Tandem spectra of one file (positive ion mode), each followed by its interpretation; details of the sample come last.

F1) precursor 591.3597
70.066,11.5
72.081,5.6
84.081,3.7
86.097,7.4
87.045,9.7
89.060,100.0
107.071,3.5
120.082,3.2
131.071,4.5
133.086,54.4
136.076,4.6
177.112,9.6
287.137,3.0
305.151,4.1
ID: By mass alone: 133.086 C6H13O3+, 89.060 C4H9O2+, 87.045 C4H7O2+, 86.097 C5H12N+, 72.081 C4H10N+, 70.066 C4H8N+. Possible markers: 133.086 (polyethylene glycol unit), 89.060 (polyethylene glycol unit). No formula scored well. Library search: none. Retention 168 s.

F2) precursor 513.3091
70.066,15.6 <C4H8N+>
72.082,13.5 <C4H10N+>
83.086,10.4 <C6H11+>
84.081,10.6 <C5H10N+>
86.097,27.4 <C5H12N+>
110.072,6.4 <C5H8N3+>
120.081,10.6 <C8H10N+>
126.092,7.6 <C7H12NO+>
129.102,6.9 <C6H13N2O+>
180.102,12.5 <C10H14NO2+>
325.191,7.9 <C20H25N2O2+ (C8H16N2O3 lost)>
343.202,53.4 <C20H27N2O3+ (C8H14N2O2 lost)>
388.224,100.0 <C21H30N3O4+ (C7H11NO lost)>
513.310,77.5 <precursor>
ID: Ion formula probably C28H41N4O5+. A better scan would help confirm this. Estimated probability 0.82. Retention 169 s.

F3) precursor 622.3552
70.066,9.3 <C4H8N+>
72.082,7.6 <C4H10N+>
86.097,10.1 <C5H12N+>
89.061,9.5
103.040,10.6 <C4H7O3+>
120.082,6.0 <C8H10N+>
136.076,5.2 <C8H10NO+>
335.206,18.2
381.213,13.3
392.229,6.2
438.234,51.6 <C18H33N5NaO6+ (C9H16N2O2 lost)>
505.309,19.9
551.316,40.4 <C24H44N6NaO7+ (C3H5NO lost)>
622.355,100.0 <precursor>
ID: C27H49N7NaO8+; most likely C27H49N7O8 as [M+Na]+. No structure assigned. Another ion of the same compound would help confirm this. Estimated probability 0.86. Retention 168 s.

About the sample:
Sample origin: Homo sapiens
MS platform: Q Exactive
Extract: methanol-water (1:1)
Material: feces
Method: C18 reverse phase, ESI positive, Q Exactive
Treatment: anti-inflammatory diet
Clinical group: rheumatoid arthritis
Time: visit T2
Study: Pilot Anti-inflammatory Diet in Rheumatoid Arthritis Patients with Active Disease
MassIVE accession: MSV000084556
